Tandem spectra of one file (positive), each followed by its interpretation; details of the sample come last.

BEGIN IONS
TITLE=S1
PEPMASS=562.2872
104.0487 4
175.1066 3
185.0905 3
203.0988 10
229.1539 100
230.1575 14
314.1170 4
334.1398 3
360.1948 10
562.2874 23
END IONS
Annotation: C24H44N5O8S+; most likely C24H43N5O8S as [M+H]+. No structure assigned. Retention 2.7 min.
Assigned peaks: 562.2874 = C24H44N5O8S+ (precursor); 229.1539 = C11H21N2O3+; 104.0487 = C7H6N+

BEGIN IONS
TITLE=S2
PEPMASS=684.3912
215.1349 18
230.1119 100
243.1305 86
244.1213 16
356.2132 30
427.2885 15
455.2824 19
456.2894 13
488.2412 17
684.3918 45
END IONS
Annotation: C31H54N7O10+; most likely C31H53N7O10 as [M+H]+. No structure assigned. A better scan would help confirm this. Retention 2.8 min.
Assigned peaks: 684.3918 = C31H54N7O10+ (precursor); 488.2412 = C19H34N7O8+ (loss of C12H20O2)

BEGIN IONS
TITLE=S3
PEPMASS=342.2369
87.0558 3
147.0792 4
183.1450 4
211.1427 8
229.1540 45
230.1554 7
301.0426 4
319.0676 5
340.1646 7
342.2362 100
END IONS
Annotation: [M+H]+ of C17H31N3O4; a weak lead is diprotin A, CCC(C)C(N)C(=O)N1CCCC1C(=O)NC(C(=O)O)C(C)CC or something close to it. Retention 2.6 min.
Assigned peaks: 342.2362 = C17H32N3O4+ (precursor); 229.1540 = C11H21N2O3+ (loss of C6H11NO); 211.1427 = C11H19N2O2+ (loss of C6H13NO2); 147.0792 = C10H11O+ (loss of C7H21N3O3); 87.0558 = C3H7N2O+
Structure candidates for C17H31N3O4 [M+H]+, most likely first: diprotin A, CCC(C)C(N)C(=O)N1CCCC1C(=O)NC(C(=O)O)C(C)CC 41%; something else 59%

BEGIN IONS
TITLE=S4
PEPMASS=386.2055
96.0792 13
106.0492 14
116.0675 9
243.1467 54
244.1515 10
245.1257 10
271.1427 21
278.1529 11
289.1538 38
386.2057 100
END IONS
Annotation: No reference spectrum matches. Tentative formulas, best first: C19H33NO5P+, score 0.15. By mass alone: 106.0492 C3H8NO3+. Retention 2.8 min.

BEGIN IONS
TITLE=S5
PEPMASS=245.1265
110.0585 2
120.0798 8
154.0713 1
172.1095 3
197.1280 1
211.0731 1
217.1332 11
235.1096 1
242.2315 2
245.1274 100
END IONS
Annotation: [M+H]+ of C14H16N2O2; probably cyclo(L-Phe-D-Pro), O=C1NC(Cc2ccccc2)C(=O)N2CCCC12 or a near isomer. Retention 2.7 min.
Assigned peaks: 245.1274 = C14H17N2O2+ (precursor); 217.1332 = C13H17N2O+ (loss of CO); 172.1095 = C12H14N+ (loss of C2H3NO2); 120.0798 = C8H10N+ (loss of C6H7NO2); 110.0585 = C6H8NO+ (loss of C8H9NO)
Structure candidates for C14H16N2O2 [M+H]+, most likely first: cyclo(L-Phe-D-Pro), O=C1NC(Cc2ccccc2)C(=O)N2CCCC12 89%; something else 11%

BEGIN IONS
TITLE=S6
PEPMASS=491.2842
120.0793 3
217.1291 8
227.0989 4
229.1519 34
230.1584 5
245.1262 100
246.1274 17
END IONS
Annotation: The ion is C25H39N4O6+. A better scan would help confirm this. Retention 2.8 min.
Assigned peaks: 229.1519 = C11H21N2O3+; 217.1291 = C8H17N4O3+

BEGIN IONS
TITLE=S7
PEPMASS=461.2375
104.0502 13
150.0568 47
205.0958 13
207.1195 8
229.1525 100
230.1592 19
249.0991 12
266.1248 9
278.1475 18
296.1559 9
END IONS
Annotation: C20H37N4O6S+; most likely C20H36N4O6S as [M+H]+. No structure assigned. A better scan would help confirm this. Retention 2.6 min.
Assigned peaks: 278.1475 = C14H20N3O3+ (loss of C6H17NO3S); 229.1525 = C11H21N2O3+; 205.0958 = C11H13N2O2+; 150.0568 = C5H12NO2S+; 104.0502 = C7H6N+
Structure candidates for C20H36N4O6S [M+H]+, most likely first: CCC(C)C(NC(=O)C1CCCN1C(=O)C(CCSC)NC(=O)C(N)C(C)O)C(=O)O (in silico) 10%; CSCCC(NC(=O)C(N)C(C)O)C(=O)N1CCCC1C(=O)NC(CC(C)C)C(=O)O (in silico) 5%; something else 85%

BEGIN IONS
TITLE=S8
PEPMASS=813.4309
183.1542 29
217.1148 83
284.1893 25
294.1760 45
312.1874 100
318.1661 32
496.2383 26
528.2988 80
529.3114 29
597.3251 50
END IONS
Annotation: C36H61N8O13+; most likely C36H60N8O13 as [M+H]+. No structure assigned. A better scan would help confirm this. Retention 2.6 min.
Assigned peaks: 294.1760 = C10H24N5O5+; 284.1893 = C9H26N5O5+

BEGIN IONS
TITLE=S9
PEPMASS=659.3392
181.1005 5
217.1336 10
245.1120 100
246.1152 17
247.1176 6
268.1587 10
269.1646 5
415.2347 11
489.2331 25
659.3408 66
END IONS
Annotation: [M+H]+ of C32H46N6O9; probably CC(NC(=O)C(N)C(C)C)C(=O)N1CCCC1C(=O)NC(Cc1ccccc1)C(=O)N1CCCC1C(=O)NC(CCC(=O)O)C(=O)O or a near isomer. Retention 2.8 min.
Assigned peaks: 659.3408 = C32H47N6O9+ (precursor); 269.1646 = C17H21N2O+; 268.1587 = C8H22N5O5+; 217.1336 = C13H17N2O+; 181.1005 = C14H13+
Structure candidates for C32H46N6O9 [M+H]+, most likely first: CC(NC(=O)C(N)C(C)C)C(=O)N1CCCC1C(=O)NC(Cc1ccccc1)C(=O)N1CCCC1C(=O)NC(CCC(=O)O)C(=O)O 76%; something else 24%

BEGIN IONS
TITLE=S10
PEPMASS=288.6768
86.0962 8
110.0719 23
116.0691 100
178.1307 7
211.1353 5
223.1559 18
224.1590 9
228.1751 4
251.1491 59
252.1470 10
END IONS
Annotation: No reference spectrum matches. No confident formula. By mass alone: 86.0962 C5H12N+. Retention 2.7 min.

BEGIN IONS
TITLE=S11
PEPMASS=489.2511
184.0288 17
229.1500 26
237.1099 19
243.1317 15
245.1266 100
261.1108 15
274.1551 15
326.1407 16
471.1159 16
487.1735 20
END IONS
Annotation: The ion is C28H33N4O4+. A better scan would help confirm this. Retention 2.9 min.
Assigned peaks: 245.1266 = C14H17N2O2+; 243.1317 = C11H19N2O4+

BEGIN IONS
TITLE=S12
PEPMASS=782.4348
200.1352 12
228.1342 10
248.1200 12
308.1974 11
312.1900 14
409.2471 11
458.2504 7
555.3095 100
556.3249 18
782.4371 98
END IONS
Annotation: [M+H]+ of C35H59N9O11; a weak lead is CCC(C)C(NC(=O)C(N)CC(N)=O)C(=O)N1CCCC1C(=O)N1CCCC1C(=O)NC(CC(C)C)C(=O)NC(C(=O)NC(CCC(N)=O)C(=O)O)C(C)O or something close to it. Retention 2.7 min.
Assigned peaks: 782.4371 = C35H60N9O11+ (precursor); 228.1342 = C10H18N3O3+
Structure candidates for C35H59N9O11 [M+H]+, most likely first: CCC(C)C(NC(=O)C(N)CC(N)=O)C(=O)N1CCCC1C(=O)N1CCCC1C(=O)NC(CC(C)C)C(=O)NC(C(=O)NC(CCC(N)=O)C(=O)O)C(C)O 25%; something else 75%

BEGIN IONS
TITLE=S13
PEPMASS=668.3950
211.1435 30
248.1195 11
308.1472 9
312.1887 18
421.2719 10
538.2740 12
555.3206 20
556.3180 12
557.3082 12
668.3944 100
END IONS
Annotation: Ion formula probably C31H54N7O9+. A better scan would help confirm this. Retention 2.6 min.
Assigned peaks: 668.3944 = C31H54N7O9+ (precursor); 557.3082 = C28H41N6O6+ (loss of C3H13NO3); 538.2740 = C26H40N3O9+ (loss of C5H14N4); 248.1195 = C16H14N3+; 211.1435 = C11H19N2O2+
Structure candidates for C31H53N7O9 [M+H]+, most likely first: CCC(C)C(N)C(=O)N1CCCC1C(=O)N1CCCC1C(=O)NC(CC(C)C)C(=O)NC(C(=O)NC(CCC(N)=O)C(=O)O)C(C)O 24%; something else 76%

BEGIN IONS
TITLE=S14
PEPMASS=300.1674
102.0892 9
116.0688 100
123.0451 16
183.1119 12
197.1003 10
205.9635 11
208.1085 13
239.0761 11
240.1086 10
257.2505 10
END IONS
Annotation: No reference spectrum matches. Tentative formulas, best first: C17H22N3O2+, score 0.10. By mass alone: 116.0688 C5H10NO2+. Retention 2.6 min.

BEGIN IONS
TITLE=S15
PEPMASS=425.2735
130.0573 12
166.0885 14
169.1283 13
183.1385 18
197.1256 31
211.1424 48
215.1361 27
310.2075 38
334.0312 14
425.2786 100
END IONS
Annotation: C21H37N4O5+; most likely C21H36N4O5 as [M+H]+. No structure assigned. A better scan would help confirm this. Retention 2.7 min.
Assigned peaks: 425.2786 = C21H37N4O5+ (precursor); 215.1361 = C10H19N2O3+; 211.1424 = C11H19N2O2+; 183.1385 = C11H19O2+
Structure candidates for C21H36N4O5 [M+H]+, most likely first: CC(C)CC(N)C(=O)N1CCCC1C(=O)NC(C(=O)N1CCCC1C(=O)O)C(C)C (in silico) 12%; CCC(C)C(N)C(=O)N1CCCC1C(=O)NC(C(=O)N1CCCC1C(=O)O)C(C)C (in silico) 3%; something else 85%

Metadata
Source: Staphylococcus aureus
Instrument: maXis
Material: bacterial isolate extract
Extract: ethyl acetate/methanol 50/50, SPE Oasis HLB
Clinical group: atopic dermatitis
Data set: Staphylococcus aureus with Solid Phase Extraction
